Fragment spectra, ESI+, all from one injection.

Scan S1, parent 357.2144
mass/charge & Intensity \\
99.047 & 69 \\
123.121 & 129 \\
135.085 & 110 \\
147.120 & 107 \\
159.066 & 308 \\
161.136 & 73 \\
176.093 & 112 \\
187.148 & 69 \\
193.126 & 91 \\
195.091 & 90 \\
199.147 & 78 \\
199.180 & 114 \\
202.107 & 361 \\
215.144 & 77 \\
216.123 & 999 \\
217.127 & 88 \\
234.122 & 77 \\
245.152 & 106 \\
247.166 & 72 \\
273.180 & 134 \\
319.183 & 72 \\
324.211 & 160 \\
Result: Formula: undetermined. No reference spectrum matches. Observed at 204 s.

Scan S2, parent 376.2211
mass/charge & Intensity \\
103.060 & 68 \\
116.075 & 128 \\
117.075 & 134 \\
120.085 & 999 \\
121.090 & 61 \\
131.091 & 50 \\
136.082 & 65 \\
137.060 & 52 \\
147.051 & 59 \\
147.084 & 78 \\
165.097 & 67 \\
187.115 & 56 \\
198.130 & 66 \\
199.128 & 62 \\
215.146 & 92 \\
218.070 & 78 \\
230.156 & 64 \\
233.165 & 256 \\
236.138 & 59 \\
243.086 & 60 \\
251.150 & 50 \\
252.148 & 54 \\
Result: Ion formula probably C20H30N3O4+. This scan alone may not settle the call. Much of the strong signal is not assigned to this ion. Observed at 180 s.

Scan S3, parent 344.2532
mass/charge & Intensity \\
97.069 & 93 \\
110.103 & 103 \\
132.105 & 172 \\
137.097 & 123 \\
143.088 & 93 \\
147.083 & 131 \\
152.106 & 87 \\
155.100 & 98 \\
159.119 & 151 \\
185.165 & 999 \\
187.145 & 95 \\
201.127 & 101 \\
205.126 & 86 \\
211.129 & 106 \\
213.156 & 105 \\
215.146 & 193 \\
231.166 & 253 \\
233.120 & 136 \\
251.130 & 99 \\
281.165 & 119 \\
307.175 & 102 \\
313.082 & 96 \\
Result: Ion formula probably C17H34N3O4+. Much of the strong signal is not assigned to this ion. Observed at 184 s.

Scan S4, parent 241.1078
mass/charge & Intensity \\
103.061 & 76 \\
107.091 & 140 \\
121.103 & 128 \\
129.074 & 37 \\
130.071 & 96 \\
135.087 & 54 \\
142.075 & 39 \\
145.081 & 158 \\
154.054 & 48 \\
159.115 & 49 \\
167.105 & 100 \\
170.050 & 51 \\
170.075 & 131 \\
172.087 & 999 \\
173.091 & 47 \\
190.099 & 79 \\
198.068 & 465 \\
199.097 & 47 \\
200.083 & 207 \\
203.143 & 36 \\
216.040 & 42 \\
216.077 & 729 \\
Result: Ion formula probably C13H13N4O+. Estimated probability 0.53. Observed at 199 s.
Peak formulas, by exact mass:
  172.087: C10H10N3+
  198.068: C11H8N3O+
  200.083: C11H10N3O+

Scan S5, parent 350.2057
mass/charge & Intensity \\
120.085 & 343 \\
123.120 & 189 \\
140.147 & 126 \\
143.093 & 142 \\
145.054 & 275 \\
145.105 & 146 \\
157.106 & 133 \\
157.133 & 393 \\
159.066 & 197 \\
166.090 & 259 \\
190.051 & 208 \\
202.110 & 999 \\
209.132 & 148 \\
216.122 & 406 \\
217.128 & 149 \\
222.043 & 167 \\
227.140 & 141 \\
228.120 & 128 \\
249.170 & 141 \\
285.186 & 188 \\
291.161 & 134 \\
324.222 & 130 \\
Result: Ion formula probably C18H28N3O4+. This scan alone may not settle the call. Observed at 186 s.

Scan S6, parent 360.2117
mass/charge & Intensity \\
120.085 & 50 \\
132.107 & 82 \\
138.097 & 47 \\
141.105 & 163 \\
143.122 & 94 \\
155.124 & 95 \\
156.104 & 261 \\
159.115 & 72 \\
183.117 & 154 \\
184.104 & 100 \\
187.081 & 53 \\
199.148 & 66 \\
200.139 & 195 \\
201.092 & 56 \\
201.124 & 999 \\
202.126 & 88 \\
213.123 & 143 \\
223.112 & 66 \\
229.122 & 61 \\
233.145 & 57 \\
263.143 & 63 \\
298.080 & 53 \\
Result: Ion formula probably C16H30N3O6+. This scan alone may not settle the call. Estimated probability 0.81. Observed at 177 s.
Peak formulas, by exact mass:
  183.117: C14H15+
  199.148: C15H19+
  201.092: C13H13O2+
  201.124: C9H17N2O3+

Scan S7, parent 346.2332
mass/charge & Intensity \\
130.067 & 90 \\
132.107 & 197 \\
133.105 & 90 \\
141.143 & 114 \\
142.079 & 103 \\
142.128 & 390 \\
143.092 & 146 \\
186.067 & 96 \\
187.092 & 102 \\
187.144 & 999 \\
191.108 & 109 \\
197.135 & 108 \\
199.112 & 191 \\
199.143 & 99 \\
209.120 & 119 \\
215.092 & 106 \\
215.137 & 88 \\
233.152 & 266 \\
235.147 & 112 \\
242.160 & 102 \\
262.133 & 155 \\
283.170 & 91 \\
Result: Ion formula probably C16H32N3O5+. Estimated probability 0.55. Observed at 176 s.
Peak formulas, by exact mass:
  142.079: C11H10+•
  187.144: C9H19N2O2+
  199.112: C14H15O+
  215.092: C10H15O5+
  233.152: C10H21N2O4+
Chance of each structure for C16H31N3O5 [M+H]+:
  Thr-Leu-Ile, CCC(C)C(NC(=O)C(CC(C)C)NC(=O)C(N)C(C)O)C(=O)O: 0.15
  Thr-Leu-Leu, CC(C)CC(NC(=O)C(CC(C)C)NC(=O)C(N)C(C)O)C(=O)O: 0.10
  Thr-Ile-Ile, CCC(C)C(NC(=O)C(NC(=O)C(N)C(C)O)C(C)CC)C(=O)O: 0.08
  Thr-Ile-Leu, CCC(C)C(NC(=O)C(N)C(C)O)C(=O)NC(CC(C)C)C(=O)O: 0.05
  other: 0.62

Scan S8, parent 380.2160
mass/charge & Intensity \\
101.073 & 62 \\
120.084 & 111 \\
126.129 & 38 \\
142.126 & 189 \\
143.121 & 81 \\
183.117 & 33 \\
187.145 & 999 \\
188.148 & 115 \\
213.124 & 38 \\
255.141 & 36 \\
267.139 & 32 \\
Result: Likely formula C19H29N3O5 ([M+H]+, ion C19H30N3O5+). Estimated probability 0.87. Observed at 181 s.
Peak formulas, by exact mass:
  187.145: C9H19N2O2+
Chance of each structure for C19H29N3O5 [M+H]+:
  Thr-Leu-Phe, CC(C)CC(NC(=O)C(N)C(C)O)C(=O)NC(Cc1ccccc1)C(=O)O: 0.12
  Thr-Ile-Phe, CCC(C)C(NC(=O)C(N)C(C)O)C(=O)NC(Cc1ccccc1)C(=O)O: 0.11
  other: 0.77

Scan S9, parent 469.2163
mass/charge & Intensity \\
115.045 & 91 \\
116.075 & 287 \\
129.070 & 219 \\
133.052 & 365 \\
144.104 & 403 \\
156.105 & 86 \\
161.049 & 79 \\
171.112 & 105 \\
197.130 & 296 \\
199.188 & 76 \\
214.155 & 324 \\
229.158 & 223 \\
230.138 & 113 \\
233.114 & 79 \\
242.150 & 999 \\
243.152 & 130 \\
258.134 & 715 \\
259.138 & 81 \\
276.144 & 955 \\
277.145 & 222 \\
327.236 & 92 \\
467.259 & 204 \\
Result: By mass alone: 129.070 C10H9+. Formula: undetermined. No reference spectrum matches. Observed at 193 s.

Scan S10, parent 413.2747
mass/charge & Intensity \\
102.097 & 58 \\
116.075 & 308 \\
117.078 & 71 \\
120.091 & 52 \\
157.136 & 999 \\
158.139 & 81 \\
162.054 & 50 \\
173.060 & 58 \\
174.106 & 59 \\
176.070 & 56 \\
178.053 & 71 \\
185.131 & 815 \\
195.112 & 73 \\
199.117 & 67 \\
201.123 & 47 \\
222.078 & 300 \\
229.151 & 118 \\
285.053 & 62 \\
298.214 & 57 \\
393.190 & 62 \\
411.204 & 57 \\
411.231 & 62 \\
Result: Ion formula C20H37N4O5+; adduct and structure open. This scan alone may not settle the call. Much of the strong signal is not assigned to this ion. Observed at 185 s.

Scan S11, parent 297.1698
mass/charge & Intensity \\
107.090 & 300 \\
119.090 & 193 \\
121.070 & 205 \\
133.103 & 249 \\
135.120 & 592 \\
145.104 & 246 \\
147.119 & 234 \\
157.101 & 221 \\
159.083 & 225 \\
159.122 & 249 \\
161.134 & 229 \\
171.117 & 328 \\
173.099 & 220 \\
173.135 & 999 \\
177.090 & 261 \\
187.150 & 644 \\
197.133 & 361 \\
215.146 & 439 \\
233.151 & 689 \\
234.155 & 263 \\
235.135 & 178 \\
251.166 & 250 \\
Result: Ion formula C16H25O5+; adduct and structure open. This scan alone may not settle the call. Much of the strong signal is not assigned to this ion. Observed at 201 s.

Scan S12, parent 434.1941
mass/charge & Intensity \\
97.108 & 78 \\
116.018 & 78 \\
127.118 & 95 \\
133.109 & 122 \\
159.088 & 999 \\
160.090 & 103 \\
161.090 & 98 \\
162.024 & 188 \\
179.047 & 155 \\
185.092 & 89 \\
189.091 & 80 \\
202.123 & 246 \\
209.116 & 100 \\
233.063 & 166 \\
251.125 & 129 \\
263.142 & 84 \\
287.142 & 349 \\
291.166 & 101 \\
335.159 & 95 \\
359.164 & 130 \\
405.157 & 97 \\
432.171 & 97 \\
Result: Ion formula C18H32N3O7S+; adduct and structure open. This scan alone may not settle the call. Observed at 204 s.

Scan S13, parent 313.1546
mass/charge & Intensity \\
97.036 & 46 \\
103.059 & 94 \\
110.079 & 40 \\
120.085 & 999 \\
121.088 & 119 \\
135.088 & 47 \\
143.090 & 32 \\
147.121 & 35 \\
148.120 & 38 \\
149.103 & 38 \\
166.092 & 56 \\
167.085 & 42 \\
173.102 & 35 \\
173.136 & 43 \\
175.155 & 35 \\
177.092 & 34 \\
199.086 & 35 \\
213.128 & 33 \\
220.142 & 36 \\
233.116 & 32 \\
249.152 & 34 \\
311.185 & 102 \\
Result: Ion formula C18H21N2O3+; adduct and structure open. Much of the strong signal is not assigned to this ion. Observed at 185 s.

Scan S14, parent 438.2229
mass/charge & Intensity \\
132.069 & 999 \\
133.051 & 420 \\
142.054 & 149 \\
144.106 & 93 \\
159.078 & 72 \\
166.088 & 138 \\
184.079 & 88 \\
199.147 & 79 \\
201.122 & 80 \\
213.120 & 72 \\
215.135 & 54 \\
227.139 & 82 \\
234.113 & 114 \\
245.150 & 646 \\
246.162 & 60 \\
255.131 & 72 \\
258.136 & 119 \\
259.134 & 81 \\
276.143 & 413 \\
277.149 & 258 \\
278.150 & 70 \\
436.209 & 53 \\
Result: Likely formula C21H31N3O7 ([M+H]+, ion C21H32N3O7+). Estimated probability 0.84. Observed at 185 s.
Peak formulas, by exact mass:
  132.069: C8H8N2+•
  142.054: C9H6N2+•
  159.078: C6H11N2O3+
  166.088: C9H12NO2+
  227.139: C11H19N2O3+
  234.113: C13H16NO3+
  245.150: C11H21N2O4+
  246.162: C14H20N3O+
  258.136: C12H20NO5+
  259.134: C16H19O3+
  277.149: C19H19NO+•

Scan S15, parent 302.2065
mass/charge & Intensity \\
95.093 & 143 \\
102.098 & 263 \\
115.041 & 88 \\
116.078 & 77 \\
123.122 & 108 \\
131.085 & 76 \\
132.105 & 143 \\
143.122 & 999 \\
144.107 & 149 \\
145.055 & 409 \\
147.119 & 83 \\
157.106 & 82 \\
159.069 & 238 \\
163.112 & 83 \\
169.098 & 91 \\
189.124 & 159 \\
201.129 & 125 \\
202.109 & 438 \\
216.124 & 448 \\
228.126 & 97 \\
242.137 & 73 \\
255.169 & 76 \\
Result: Ion formula probably C14H28N3O4+. This scan alone may not settle the call. Much of the strong signal is not assigned to this ion. Observed at 174 s.

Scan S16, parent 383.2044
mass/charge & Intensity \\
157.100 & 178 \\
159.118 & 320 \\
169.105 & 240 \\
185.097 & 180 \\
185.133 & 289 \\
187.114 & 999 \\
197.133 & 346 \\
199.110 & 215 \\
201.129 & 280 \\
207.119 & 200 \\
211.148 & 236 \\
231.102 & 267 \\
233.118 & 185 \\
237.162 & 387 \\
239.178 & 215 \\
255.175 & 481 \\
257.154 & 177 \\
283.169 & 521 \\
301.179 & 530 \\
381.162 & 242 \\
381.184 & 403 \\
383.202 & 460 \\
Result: Ion formula C20H31O7+; adduct and structure open. This scan alone may not settle the call. Observed at 179 s.

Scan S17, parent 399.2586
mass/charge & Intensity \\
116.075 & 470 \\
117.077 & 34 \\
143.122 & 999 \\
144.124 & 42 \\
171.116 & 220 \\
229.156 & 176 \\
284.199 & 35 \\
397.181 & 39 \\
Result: Likely formula C19H34N4O5 ([M+H]+, ion C19H35N4O5+). Much of the strong signal is not assigned to this ion. Observed at 192 s.

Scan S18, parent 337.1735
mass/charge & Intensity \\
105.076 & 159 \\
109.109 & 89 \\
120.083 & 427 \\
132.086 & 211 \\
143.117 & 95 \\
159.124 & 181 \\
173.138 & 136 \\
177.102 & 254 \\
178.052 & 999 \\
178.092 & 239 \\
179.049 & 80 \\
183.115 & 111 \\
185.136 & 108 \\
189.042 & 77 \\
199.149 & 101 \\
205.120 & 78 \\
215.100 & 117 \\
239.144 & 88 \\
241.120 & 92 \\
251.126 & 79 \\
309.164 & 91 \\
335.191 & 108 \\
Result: Ion formula probably C17H25N2O5+. This scan alone may not settle the call. Observed at 190 s.

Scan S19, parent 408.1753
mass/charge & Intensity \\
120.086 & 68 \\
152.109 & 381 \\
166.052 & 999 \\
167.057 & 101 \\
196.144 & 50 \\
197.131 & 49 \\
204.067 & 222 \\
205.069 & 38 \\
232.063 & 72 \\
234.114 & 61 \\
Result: Ion formula probably C19H26N3O7+. This scan alone may not settle the call. Observed at 188 s.

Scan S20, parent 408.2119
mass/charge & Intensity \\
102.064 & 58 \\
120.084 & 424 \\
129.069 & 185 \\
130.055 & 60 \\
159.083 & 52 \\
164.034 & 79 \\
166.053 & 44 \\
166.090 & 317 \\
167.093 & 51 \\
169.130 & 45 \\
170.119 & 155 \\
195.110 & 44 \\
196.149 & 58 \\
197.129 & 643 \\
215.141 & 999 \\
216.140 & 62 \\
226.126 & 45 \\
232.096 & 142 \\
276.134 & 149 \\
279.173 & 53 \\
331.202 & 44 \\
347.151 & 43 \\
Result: [M+H]+ of C20H29N3O6; a weak lead is Glu-Ile-Phe, CCC(C)C(NC(=O)C(N)CCC(=O)O)C(=O)NC(Cc1ccccc1)C(=O)O or something close to it. Class: Polypeptides. Estimated probability 0.52. Observed at 181 s.
Peak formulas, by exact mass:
  164.034: C8H6NO3+
  170.119: C9H16NO2+
  197.129: C10H17N2O2+
  215.141: C10H19N2O3+
  216.140: C14H18NO+
  279.173: C15H23N2O3+
  331.202: C19H27N2O3+
  347.151: C19H23O6+
Chance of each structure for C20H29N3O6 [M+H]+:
  Glu-Ile-Phe, CCC(C)C(NC(=O)C(N)CCC(=O)O)C(=O)NC(Cc1ccccc1)C(=O)O: 0.22
  Glu-Leu-Phe, CC(C)CC(NC(=O)C(N)CCC(=O)O)C(=O)NC(Cc1ccccc1)C(=O)O: 0.05
  other: 0.73

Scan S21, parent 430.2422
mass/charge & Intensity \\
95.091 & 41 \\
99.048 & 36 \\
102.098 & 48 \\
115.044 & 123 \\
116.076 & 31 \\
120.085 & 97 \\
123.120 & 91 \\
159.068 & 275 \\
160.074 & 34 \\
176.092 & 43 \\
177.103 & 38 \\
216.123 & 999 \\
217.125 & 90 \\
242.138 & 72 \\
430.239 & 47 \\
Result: Likely COC(=O)CCC(=O)OCCN1C(C)(C)CC(OC(=O)CCC(=O)OC)CC1(C)C (C21H35NO8, [M+H]+). Estimated probability 0.75. Observed at 197 s.
Peak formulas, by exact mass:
  159.068: C10H9NO+•
  176.092: C7H14NO4+
  216.123: C10H18NO4+
  242.138: C12H20NO4+
Chance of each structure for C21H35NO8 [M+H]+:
  COC(=O)CCC(=O)OCCN1C(C)(C)CC(OC(=O)CCC(=O)OC)CC1(C)C: 0.75
  other: 0.25

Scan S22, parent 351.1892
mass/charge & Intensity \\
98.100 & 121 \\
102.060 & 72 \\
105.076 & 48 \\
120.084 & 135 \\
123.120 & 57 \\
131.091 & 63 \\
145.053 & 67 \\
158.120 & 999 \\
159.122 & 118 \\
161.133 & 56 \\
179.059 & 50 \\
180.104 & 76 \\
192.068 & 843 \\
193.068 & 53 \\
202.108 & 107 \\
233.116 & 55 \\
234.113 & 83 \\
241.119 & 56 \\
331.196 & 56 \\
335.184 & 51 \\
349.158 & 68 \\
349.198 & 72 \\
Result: Ion formula probably C18H27N2O5+. This scan alone may not settle the call. Much of the strong signal is not assigned to this ion. Observed at 195 s.

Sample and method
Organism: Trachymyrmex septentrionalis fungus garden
MS platform: maXis
Time: day 0
Material: fungus garden
Extract: dichloromethane:methanol 2:1
Treatment: PBS control
Title: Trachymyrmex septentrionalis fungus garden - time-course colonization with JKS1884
